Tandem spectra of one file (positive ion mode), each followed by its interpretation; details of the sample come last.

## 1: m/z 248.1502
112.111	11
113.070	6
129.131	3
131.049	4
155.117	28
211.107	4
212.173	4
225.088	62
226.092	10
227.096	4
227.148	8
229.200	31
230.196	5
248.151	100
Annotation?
Best ion formula, uncertain: C11H22NO5+. A better scan would help confirm this. Much of the strong signal is not assigned to this ion. Retention time: 148 s.

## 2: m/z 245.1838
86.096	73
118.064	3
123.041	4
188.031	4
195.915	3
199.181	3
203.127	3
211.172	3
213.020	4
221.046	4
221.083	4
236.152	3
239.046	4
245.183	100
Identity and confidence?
Best ion formula, uncertain: C12H25N2O3+. Retention time: 137 s.
Candidates for C12H24N2O3 [M+H]+, with the chance of each: Leucylleucine, CC(C)CC(N)C(=O)NC(CC(C)C)C(=O)O, p=0.11; H-Leu-Ile-OH, CCC(C)C(NC(=O)C(N)CC(C)C)C(=O)O, p=0.07; 2-(2-aminohexanoylamino)-4-methylpentanoic acid, CCCCC(N)C(=O)NC(CC(C)C)C(=O)O, p=0.05; not listed, p=0.77

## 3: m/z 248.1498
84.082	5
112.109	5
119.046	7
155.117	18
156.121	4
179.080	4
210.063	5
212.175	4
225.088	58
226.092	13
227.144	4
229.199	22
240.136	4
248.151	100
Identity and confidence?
Best ion formula, uncertain: C11H22NO5+. A better scan would help confirm this. Retention time: 146 s.

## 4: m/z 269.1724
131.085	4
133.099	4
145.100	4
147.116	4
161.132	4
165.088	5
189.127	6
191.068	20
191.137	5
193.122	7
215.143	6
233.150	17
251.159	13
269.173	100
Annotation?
Losses from the precursor: 2 H2O to 233.150. The ion is C15H25O4+. A better scan would help confirm this. Retention time: 144 s.

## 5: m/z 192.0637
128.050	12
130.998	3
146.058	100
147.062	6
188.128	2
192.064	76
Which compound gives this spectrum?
Losses from the precursor: CH2O2 to 146.058. The ion is C10H10NO3+. A better scan would help confirm this. Retention time: 143 s.

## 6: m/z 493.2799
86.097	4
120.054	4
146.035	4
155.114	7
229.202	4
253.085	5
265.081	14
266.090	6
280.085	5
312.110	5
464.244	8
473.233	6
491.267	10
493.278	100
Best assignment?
Likely formula C28H36N4O4 ([M+H]+, ion C28H37N4O4+). A better scan would help confirm this. Retention time: 156 s.
Candidates for C28H36N4O4 [M+H]+, with the chance of each: O=C1C2c3cc(ccc3OC2c2ccc(O)cc2)C2CC(O)=NCCCN1CCCCNCCCN2, p=0.28; O=C1CC2NCCCNCCCCN(CCCN1)C(=O)C=Cc1ccc(O)c(c1)Oc1ccc2cc1, p=0.10; O=C1CC2NCCCNCCCCN(CCCN1)C(=O)C1c3c(cccc32)OC1c1ccc(O)cc1, p=0.09; O=C1CC2NCCCCNCCCN(CCCN1)C(=O)C1c3cc2ccc3OC1c1ccc(O)cc1, p=0.05; not listed, p=0.48

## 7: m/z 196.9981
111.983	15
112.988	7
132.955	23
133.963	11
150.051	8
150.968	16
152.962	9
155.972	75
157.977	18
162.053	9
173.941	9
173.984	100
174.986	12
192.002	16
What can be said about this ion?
Likely inorganic or metal-containing ion. A better scan would help confirm this. Retention time: 138 s.

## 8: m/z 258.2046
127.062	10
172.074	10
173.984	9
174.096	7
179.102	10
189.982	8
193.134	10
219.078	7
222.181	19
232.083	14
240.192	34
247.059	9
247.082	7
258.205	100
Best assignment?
The ion is C14H28NO3+. A better scan would help confirm this. Retention time: 156 s.

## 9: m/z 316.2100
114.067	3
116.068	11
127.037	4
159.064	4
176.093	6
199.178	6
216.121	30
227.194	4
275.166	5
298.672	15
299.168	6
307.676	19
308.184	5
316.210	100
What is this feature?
Best ion formula, uncertain: C16H30NO5+. A better scan would help confirm this. Retention time: 126 s.

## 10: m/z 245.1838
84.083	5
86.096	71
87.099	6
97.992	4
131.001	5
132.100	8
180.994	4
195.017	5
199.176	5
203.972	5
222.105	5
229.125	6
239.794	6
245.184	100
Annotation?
Likely formula C12H24N2O3 ([M+H]+, ion C12H25N2O3+). Class: Carboxylic acids and derivatives. A better scan would help confirm this. Retention time: 136 s.
Candidates for C12H24N2O3 [M+H]+, with the chance of each: Leucylleucine, CC(C)CC(N)C(=O)NC(CC(C)C)C(=O)O, p=0.18; H-Leu-Ile-OH, CCC(C)C(NC(=O)C(N)CC(C)C)C(=O)O, p=0.10; H-Ile-Leu-OH, CCC(C)C(N)C(=O)NC(CC(C)C)C(=O)O, p=0.06; 2-(2-aminohexanoylamino)-4-methylpentanoic acid, CCCCC(N)C(=O)NC(CC(C)C)C(=O)O, p=0.03; not listed, p=0.63

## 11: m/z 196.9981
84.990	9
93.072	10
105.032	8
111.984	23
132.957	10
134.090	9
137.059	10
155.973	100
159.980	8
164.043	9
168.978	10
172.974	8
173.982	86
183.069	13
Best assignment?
Likely inorganic or metal-containing ion. A better scan would help confirm this. Retention time: 142 s.

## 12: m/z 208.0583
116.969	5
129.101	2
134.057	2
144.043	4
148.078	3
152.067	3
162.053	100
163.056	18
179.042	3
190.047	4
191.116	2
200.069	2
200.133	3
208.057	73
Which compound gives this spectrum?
Losses from the precursor: CH2O2 to 162.053. Ranked ion formulas (unconfirmed): C10H10NO4+ (31% of fragment height). Top candidate: [M+H]+ of C10H9NO4. Retention time: 126 s.

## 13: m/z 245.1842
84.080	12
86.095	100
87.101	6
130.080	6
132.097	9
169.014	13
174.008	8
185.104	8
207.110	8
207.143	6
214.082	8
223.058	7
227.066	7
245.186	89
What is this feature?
Likely formula C12H24N2O3 ([M+H]+, ion C12H25N2O3+). Retention time: 138 s.
Candidates for C12H24N2O3 [M+H]+, with the chance of each: Leucylleucine, CC(C)CC(N)C(=O)NC(CC(C)C)C(=O)O, p=0.07; 2-[[(2S)-2-amino-4-methylpentanoyl]amino]hexanoic acid, CCCCC(NC(=O)C(N)CC(C)C)C(=O)O, p=0.03; not listed, p=0.90

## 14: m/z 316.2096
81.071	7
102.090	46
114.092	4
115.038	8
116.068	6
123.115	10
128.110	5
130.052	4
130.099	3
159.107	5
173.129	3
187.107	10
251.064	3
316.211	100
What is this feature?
Likely formula C16H29NO5 ([M+H]+, ion C16H30NO5+). A better scan would help confirm this. Retention time: 135 s.
Candidates for C16H29NO5 [M+H]+, with the chance of each: COC(=O)CCC(=O)OCCN1C(C)(C)CC(O)CC1(C)C, p=0.09; CC1(C)CC(OC(=O)CCCC(=O)O)CC(C)(C)N1CCO (in silico), p=0.03; not listed, p=0.88

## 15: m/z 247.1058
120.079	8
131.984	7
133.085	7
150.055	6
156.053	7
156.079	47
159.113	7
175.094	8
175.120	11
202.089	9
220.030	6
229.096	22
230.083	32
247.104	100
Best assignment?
Losses from the precursor: H2O to 229.096. Ranked ion formulas (unconfirmed): C13H15N2O3+ (58% of fragment height). Top candidate: [M+H]+ of C13H14N2O3. Retention time: 124 s.

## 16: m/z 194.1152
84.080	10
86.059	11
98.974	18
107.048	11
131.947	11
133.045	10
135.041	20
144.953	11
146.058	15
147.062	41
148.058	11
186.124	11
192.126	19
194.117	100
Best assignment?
Losses from the precursor: C3H9N to 135.041. Best ion formula, uncertain: C11H16NO2+. A better scan would help confirm this. Retention time: 143 s.

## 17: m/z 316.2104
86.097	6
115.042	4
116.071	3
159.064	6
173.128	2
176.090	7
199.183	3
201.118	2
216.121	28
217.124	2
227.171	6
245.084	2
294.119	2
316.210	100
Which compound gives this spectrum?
Tentatively COC(=O)CCC(=O)OCCN1C(C)(C)CC(O)CC1(C)C (C16H29NO5, [M+H]+). Retention time: 125 s.
Candidates for C16H29NO5 [M+H]+, with the chance of each: COC(=O)CCC(=O)OCCN1C(C)(C)CC(O)CC1(C)C, p=0.68; not listed, p=0.32

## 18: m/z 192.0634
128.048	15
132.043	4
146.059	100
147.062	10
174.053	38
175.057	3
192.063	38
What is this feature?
Losses from the precursor: H2O to 174.053, CH2O2 to 146.059, CH2O2 + H2O to 128.048. [M+H]+ of C10H9NO3, probably (2-oxo-2,3-dihydro-1H-indol-3-yl)acetic acid, O=C(O)CC1C(O)=Nc2ccccc21. Retention time: 147 s.
Candidates for C10H9NO3 [M+H]+, with the chance of each: (2-oxo-2,3-dihydro-1H-indol-3-yl)acetic acid, O=C(O)CC1C(O)=Nc2ccccc21, p=0.78; 4-hydroxy-1,2-dihydroquinoline-2-carboxylic acid, O=C(O)C1C=C(O)c2ccccc2N1, p=0.03; not listed, p=0.19

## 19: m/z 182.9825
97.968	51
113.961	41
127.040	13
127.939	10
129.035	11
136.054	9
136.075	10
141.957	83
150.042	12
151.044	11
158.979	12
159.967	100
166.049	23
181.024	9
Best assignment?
Likely inorganic or metal-containing ion. Retention time: 123 s.

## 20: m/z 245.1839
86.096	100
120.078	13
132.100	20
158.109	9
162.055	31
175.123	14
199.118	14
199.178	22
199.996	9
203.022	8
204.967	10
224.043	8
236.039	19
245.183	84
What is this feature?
Losses from the precursor: CH2O2 to 199.178. Low-mass fragments fit 86.096 C5H12N+. Retention time: 129 s.

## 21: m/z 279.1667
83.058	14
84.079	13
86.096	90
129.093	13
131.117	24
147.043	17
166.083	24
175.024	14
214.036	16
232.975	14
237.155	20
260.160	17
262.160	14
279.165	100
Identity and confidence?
Losses from the precursor: C2H2O to 237.155. Low-mass fragments fit 86.096 C5H12N+. Retention time: 151 s.

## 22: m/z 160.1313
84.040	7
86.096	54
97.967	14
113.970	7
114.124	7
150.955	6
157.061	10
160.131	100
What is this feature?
Best ion formula, uncertain: C8H18NO2+. A better scan would help confirm this. Retention time: 137 s.

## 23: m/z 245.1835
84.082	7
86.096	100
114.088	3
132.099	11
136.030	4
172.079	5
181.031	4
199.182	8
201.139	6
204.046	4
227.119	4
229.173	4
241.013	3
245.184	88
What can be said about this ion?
Best ion formula, uncertain: C12H25N2O3+. Retention time: 135 s.
Candidates for C12H24N2O3 [M+H]+, with the chance of each: Leucylleucine, CC(C)CC(N)C(=O)NC(CC(C)C)C(=O)O, p=0.21; H-Leu-Ile-OH, CCC(C)C(NC(=O)C(N)CC(C)C)C(=O)O, p=0.04; not listed, p=0.75

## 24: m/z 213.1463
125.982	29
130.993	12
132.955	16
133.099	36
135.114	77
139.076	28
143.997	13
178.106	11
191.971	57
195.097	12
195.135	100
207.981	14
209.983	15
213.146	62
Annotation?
Losses from the precursor: H2O to 195.135. The ion is C12H21O3+. A better scan would help confirm this. Much of the strong signal is not assigned to this ion. Retention time: 159 s.

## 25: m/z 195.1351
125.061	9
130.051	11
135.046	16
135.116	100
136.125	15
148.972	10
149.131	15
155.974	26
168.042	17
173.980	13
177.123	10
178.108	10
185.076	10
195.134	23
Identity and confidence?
Losses from the precursor: NH3 to 178.108, H2O to 177.123. Retention time: 158 s.

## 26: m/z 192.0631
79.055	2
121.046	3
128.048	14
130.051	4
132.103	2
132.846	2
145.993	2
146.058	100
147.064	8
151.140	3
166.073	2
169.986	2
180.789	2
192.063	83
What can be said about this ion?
Losses from the precursor: CH2O2 to 146.058, CH2O2 + H2O to 128.048. Retention time: 144 s.

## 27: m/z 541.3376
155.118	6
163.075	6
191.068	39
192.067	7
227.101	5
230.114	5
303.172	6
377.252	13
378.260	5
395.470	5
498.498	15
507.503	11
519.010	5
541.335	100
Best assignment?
Likely formula C30H44N4O5 ([M+H]+, ion C30H45N4O5+). A better scan would help confirm this. Retention time: 145 s.

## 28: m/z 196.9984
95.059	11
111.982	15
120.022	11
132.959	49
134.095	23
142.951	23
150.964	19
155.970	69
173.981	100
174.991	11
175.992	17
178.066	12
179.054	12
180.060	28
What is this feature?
Likely inorganic or metal-containing ion. A better scan would help confirm this. Retention time: 123 s.

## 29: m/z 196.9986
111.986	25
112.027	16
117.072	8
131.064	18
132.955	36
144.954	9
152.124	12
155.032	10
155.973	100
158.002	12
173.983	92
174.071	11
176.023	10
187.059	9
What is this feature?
Likely inorganic or metal-containing ion. Retention time: 142 s.

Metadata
Source: Mus musculus
Mass spectrometer: maXis
Preparation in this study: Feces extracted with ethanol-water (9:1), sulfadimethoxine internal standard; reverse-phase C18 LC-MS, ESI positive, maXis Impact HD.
Material: feces
Health: NASH,lean, adenomas
Antibiotics: none
Genotype: wild type
Strain: C57Bl/6
Time: 11 months
Treatment: normal chow diet
Method: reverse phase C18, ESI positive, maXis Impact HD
Extract: ethanol-water (9:1)
Dataset: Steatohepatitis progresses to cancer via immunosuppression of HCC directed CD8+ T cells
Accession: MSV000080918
